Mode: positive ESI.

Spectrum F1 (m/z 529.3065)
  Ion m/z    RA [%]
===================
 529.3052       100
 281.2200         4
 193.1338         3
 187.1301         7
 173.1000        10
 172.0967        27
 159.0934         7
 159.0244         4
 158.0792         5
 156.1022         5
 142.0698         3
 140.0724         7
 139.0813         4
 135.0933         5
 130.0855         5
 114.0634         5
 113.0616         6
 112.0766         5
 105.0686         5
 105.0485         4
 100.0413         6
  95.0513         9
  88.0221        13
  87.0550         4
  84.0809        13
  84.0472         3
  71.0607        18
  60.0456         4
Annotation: By mass alone: 112.0766 C6H10NO+, 87.0550 C3H7N2O+, 84.0809 C5H10N+, 71.0607 C3H7N2+. Possible markers: 84.0809 (lysine or pipecolate immonium). No formula scored well. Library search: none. Observed at 405 s.

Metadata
Organism or sample type: Streptomyces sp. BRA-346
Instrument: ESI-qQTOF Impact II
Run details: medium: A1 medium; treatment: ampicillin; dose: 100 ug/ml
Title: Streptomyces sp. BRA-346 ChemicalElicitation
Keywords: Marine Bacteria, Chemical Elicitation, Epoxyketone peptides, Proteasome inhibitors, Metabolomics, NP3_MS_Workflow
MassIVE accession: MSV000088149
